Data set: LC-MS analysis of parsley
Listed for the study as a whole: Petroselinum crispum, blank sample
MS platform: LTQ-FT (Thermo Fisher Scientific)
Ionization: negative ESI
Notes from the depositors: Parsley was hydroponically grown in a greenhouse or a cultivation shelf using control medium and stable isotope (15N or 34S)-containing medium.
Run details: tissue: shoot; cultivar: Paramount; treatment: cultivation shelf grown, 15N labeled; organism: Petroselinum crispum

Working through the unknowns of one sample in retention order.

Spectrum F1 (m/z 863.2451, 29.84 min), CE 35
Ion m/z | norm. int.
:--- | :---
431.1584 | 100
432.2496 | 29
Ion formula C36H47O24-; adduct and structure open. This ion alone may not settle the call.

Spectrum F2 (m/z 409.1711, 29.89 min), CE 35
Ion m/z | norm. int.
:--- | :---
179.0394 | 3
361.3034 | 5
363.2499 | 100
Best ion formula, uncertain: C17H29O11-. A better scan would help confirm this. Some main peaks are unassigned, so the spectrum may be mixed.

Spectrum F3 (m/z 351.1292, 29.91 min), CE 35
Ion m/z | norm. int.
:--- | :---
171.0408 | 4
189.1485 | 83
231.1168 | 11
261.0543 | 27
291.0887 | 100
Ranked ion formulas (unconfirmed): C15H19N4O6- 0.11.

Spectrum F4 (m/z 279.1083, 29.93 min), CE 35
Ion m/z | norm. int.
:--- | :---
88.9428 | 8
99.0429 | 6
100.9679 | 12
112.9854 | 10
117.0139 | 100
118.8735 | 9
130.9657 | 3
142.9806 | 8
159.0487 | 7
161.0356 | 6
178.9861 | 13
Ion formula C11H19O8-; adduct and structure open. A better scan would help confirm this. Some main peaks are unassigned, so the spectrum may be mixed.

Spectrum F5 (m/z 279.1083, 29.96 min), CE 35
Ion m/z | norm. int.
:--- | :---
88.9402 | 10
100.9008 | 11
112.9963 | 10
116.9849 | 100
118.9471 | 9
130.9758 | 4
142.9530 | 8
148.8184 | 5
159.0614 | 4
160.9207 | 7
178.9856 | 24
Ion formula C11H19O8-; adduct and structure open. A better scan would help confirm this. Some main peaks are unassigned, so the spectrum may be mixed.

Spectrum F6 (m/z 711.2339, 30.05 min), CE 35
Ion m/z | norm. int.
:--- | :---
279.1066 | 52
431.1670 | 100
Ranked ion formulas (unconfirmed): C42H35N2O9- 0.22.

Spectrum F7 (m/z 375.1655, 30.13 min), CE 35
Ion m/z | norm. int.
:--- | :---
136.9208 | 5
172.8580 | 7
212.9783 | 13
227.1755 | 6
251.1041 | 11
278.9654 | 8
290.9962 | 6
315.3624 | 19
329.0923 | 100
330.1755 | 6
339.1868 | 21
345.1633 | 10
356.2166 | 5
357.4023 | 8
Best ion formula, uncertain: C17H27O9-. Some main peaks are unassigned, so the spectrum may be mixed.

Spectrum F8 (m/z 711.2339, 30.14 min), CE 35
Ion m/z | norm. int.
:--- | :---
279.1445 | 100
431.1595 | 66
Ranked ion formulas (unconfirmed): C42H35N2O9- 0.24.

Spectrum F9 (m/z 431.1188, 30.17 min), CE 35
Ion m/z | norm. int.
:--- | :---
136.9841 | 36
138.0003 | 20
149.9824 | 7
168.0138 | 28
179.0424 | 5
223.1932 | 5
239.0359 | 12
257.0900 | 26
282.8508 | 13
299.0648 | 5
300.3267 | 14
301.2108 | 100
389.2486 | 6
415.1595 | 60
Ion formula C18H23O12-; adduct and structure open. A better scan would help confirm this. Some main peaks are unassigned, so the spectrum may be mixed.

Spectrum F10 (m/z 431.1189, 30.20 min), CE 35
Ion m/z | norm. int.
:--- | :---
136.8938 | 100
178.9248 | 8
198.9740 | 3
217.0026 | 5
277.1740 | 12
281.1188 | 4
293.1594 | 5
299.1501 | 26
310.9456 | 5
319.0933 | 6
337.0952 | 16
Ion formula C18H23O12-; adduct and structure open. A better scan would help confirm this. Some main peaks are unassigned, so the spectrum may be mixed.

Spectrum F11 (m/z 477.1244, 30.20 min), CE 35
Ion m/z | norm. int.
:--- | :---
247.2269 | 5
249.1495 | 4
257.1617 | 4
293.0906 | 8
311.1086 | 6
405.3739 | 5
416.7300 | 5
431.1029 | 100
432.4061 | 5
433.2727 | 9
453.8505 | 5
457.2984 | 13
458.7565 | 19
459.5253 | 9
Best ion formula, uncertain: C19H25O14-. This ion alone may not settle the call. Some main peaks are unassigned, so the spectrum may be mixed.

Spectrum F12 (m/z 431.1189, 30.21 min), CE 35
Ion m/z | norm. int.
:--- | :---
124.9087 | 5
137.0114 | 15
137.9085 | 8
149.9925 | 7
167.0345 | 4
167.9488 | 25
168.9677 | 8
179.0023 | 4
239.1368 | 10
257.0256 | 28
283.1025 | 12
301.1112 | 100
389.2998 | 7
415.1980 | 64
Ion formula C18H23O12-; adduct and structure open. A better scan would help confirm this. Some main peaks are unassigned, so the spectrum may be mixed.

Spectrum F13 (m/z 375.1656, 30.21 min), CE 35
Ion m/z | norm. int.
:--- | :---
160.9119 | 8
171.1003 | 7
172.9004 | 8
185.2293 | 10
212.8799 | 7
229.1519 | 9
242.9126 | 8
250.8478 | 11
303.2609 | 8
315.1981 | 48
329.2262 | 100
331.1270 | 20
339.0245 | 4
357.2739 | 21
Best ion formula, uncertain: C17H27O9-. Some main peaks are unassigned, so the spectrum may be mixed.

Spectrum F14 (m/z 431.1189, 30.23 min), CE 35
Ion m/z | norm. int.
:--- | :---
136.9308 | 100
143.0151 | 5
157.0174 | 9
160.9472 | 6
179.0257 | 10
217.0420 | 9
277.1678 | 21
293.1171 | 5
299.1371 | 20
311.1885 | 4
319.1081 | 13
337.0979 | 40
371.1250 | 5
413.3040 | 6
Ion formula C18H23O12-; adduct and structure open. A better scan would help confirm this. Some main peaks are unassigned, so the spectrum may be mixed.

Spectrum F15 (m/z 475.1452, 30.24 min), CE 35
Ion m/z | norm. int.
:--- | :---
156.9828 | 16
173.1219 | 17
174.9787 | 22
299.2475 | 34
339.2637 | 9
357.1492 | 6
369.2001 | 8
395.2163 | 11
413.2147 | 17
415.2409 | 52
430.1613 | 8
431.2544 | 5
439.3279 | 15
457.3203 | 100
Ion formula C20H27O13-; adduct and structure open. A better scan would help confirm this. Some main peaks are unassigned, so the spectrum may be mixed.

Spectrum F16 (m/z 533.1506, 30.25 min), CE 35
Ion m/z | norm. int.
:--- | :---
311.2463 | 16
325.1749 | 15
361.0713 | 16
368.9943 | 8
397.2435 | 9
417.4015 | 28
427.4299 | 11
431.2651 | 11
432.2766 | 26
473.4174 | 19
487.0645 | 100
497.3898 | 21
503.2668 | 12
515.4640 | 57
Best ion formula, uncertain: C22H29O15-. Some main peaks are unassigned, so the spectrum may be mixed.

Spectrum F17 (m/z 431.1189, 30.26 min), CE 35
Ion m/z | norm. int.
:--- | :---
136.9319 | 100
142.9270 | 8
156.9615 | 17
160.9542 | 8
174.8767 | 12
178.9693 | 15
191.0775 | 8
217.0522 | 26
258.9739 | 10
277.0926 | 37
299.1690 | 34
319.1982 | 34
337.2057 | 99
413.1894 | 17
Ion formula C18H23O12-; adduct and structure open. A better scan would help confirm this. Some main peaks are unassigned, so the spectrum may be mixed.

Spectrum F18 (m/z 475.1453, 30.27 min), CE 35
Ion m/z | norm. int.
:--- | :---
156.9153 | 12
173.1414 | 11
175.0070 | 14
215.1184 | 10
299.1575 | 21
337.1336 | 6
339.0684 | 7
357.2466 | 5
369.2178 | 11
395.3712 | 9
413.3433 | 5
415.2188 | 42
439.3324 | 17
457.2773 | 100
Ion formula C20H27O13-; adduct and structure open. A better scan would help confirm this. Some main peaks are unassigned, so the spectrum may be mixed.

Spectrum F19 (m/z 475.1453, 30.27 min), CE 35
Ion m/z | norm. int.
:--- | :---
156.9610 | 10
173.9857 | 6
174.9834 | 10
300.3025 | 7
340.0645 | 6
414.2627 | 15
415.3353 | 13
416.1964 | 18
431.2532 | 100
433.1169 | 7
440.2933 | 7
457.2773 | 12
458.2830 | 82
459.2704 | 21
Ion formula C20H27O13-; adduct and structure open. A better scan would help confirm this. Some main peaks are unassigned, so the spectrum may be mixed.

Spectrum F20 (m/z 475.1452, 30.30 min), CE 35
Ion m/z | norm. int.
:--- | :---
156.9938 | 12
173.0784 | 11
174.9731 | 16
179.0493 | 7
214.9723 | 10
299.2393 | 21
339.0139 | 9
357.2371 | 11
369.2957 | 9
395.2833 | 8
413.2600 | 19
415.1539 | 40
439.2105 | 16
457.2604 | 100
Ion formula C20H27O13-; adduct and structure open. A better scan would help confirm this. Some main peaks are unassigned, so the spectrum may be mixed.

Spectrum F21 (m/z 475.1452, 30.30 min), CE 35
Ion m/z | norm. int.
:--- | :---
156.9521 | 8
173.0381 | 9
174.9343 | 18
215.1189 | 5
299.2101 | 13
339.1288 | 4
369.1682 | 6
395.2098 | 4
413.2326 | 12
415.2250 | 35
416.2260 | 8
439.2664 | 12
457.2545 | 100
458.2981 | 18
Ion formula C20H27O13-; adduct and structure open. A better scan would help confirm this. Some main peaks are unassigned, so the spectrum may be mixed.

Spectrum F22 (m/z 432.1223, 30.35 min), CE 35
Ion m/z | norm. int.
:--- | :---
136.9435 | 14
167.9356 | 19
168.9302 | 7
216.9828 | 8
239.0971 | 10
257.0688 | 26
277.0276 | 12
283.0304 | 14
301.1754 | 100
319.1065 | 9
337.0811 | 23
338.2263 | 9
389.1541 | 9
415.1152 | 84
Best ion formula, uncertain: C18H23O12-. What was isolated is the M+1 isotope of that ion.

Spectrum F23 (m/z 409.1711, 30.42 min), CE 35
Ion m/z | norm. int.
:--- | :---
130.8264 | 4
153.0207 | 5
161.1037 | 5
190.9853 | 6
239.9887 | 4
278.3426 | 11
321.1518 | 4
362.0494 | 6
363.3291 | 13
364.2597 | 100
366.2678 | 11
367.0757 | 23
Best ion formula, uncertain: C17H29O11-. A better scan would help confirm this. Some main peaks are unassigned, so the spectrum may be mixed.

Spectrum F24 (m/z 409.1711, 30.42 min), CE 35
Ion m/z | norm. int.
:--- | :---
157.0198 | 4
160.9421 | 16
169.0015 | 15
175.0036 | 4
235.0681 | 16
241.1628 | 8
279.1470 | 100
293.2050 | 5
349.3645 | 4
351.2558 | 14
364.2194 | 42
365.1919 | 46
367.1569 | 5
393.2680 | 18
Best ion formula, uncertain: C17H29O11-. A better scan would help confirm this. Some main peaks are unassigned, so the spectrum may be mixed.

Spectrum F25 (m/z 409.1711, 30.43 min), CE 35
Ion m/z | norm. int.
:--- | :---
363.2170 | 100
Best ion formula, uncertain: C17H29O11-. A better scan would help confirm this. Some main peaks are unassigned, so the spectrum may be mixed.

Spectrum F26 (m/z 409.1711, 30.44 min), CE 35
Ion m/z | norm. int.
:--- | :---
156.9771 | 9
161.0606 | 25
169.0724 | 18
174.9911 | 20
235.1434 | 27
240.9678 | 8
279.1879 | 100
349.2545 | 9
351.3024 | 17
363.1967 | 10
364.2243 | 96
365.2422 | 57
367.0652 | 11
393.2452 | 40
Best ion formula, uncertain: C17H29O11-. A better scan would help confirm this. Some main peaks are unassigned, so the spectrum may be mixed.

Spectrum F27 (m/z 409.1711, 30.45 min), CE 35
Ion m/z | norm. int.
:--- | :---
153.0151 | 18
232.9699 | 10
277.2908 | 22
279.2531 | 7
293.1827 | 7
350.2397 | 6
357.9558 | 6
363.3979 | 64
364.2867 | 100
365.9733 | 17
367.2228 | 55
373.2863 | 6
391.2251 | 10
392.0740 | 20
Best ion formula, uncertain: C17H29O11-. A better scan would help confirm this. Some main peaks are unassigned, so the spectrum may be mixed.

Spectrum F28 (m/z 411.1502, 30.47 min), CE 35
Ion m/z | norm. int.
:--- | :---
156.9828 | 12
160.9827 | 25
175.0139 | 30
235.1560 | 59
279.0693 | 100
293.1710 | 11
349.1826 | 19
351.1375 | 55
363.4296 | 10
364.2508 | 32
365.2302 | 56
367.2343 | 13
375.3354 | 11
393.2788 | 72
Best ion formula, uncertain: C16H27O12-. Some main peaks are unassigned, so the spectrum may be mixed.

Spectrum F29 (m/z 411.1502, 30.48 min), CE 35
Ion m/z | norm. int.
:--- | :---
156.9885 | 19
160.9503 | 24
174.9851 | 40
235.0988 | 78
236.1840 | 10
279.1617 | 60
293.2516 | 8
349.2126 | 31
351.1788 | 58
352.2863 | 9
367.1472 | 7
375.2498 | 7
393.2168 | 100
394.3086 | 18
Ion formula C16H27O12-; adduct and structure open. A better scan would help confirm this. Some main peaks are unassigned, so the spectrum may be mixed.
